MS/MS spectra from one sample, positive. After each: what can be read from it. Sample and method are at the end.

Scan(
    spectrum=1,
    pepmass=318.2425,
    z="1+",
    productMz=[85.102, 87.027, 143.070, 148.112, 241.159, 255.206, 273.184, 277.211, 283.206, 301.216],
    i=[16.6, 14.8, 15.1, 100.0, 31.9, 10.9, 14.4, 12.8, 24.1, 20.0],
    ann=["C6H13+", "", "", "C10H14N+", "C17H21O+", "", "", "", "C20H27O+", "C20H29O2+"]
)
Composition C20H32NO2+; not identified further. It comes off at 632 s.
Ranked candidates for C20H28O2 [M+NH4]+: dehydroabietic acid, CC(C)c1ccc2c(c1)CCC1C(C)(C(=O)O)CCCC21C (30%); not listed (70%)

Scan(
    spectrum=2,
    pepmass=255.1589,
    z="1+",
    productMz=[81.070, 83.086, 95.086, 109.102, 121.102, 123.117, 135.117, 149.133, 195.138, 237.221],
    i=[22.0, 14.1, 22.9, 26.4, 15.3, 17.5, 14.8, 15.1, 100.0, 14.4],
    ann=["C6H9+", "C6H11+", "C7H11+", "C8H13+", "C9H13+", "C9H15+", "C10H15+", "C11H17+", "C12H19O2+", ""]
)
Ion C14H23O4+, likely [M+H]+ of C14H22O4; structure open. It comes off at 634 s.
Ranked candidates for C14H22O4 [M+H]+: ditert-butyl (2Z,4E)-hexa-2,4-dienedioate, CC(C)(C)OC(=O)C=CC=CC(=O)OC(C)(C)C (6%); bis(3-methylbut-2-enyl) butanedioate, CC(C)=CCOC(=O)CCC(=O)OCC=C(C)C (4%); not listed (90%)

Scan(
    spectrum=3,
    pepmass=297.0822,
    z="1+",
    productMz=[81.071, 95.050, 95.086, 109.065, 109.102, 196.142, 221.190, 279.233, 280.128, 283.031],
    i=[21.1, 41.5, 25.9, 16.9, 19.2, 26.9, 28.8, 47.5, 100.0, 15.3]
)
Fragments with one fitting formula: 95.086 C7H11+, 95.050 C6H7O+, 81.071 C6H9+. It comes off at 632 s.

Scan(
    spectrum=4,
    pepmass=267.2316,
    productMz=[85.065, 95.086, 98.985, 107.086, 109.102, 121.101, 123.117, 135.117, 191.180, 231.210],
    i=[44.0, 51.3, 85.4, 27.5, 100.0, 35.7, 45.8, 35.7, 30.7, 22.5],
    ann=["C5H9O+", "C7H11+", "", "C8H11+", "C8H13+", "C9H13+", "C9H15+", "C10H15+", "C14H23+", "C17H27+"]
)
Ion C17H31O2+, likely [M+H]+ of C17H30O2; structure open. It comes off at 629 s.

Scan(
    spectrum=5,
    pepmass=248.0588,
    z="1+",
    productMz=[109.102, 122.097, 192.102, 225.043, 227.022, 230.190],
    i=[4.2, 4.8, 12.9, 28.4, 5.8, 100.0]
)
Likely siloxane background ion. This scan alone may not settle the call. It comes off at 630 s.

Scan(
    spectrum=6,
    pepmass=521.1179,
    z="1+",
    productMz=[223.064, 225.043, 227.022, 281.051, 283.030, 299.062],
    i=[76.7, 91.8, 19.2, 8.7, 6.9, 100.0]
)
Likely siloxane background ion. It comes off at 638 s.

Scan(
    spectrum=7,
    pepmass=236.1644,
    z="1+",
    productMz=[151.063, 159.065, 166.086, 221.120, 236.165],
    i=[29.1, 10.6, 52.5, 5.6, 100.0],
    ann=["C8H9NO2+•", "", "C9H12NO2+", "", "C14H22NO2+ (precursor)"]
)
[M+H]+ of C14H21NO2; best candidate, uncertain: Padimate A, CCCCCOC(=O)c1ccc(N(C)C)cc1. Likely class: Benzene and substituted derivatives. It comes off at 634 s.
Ranked candidates for C14H21NO2 [M+H]+: Padimate A, CCCCCOC(=O)c1ccc(N(C)C)cc1 (78%); 3-methylbutyl 3-(dimethylamino)benzoate, CC(C)CCOC(=O)c1cccc(N(C)C)c1 (4%); not listed (18%)

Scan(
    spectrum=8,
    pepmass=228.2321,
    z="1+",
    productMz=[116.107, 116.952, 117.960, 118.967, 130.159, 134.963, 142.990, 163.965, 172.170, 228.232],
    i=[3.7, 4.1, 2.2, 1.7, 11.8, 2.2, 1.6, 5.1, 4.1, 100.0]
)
Ion C14H30NO+, likely [M+H]+ of C14H29NO; structure open. It comes off at 635 s.

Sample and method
Source given for the study: environmental samples
Instrument: Q Exactive
Preparation in this study: Solid-phase extraction (PPL) of seawater DOM; 2D-LC with first-dimension fractionation, then reversed-phase LC-MS/MS on Q Exactive, acidic and basic conditions.
Study design: Marine dissolved organic matter from surface seawater at a pier was analysed by two-dimensional LC-MS/MS. Fractions from the first-dimension separation and pooled samples were measured, with blanks for background.
Material: seawater dissolved organic matter
Setting: surface seawater, pier
Method: acidic mobile phase
Study: 2D-DOM I
Keywords: DOM, Metabolomics, Non-targted Metabolomics
Repository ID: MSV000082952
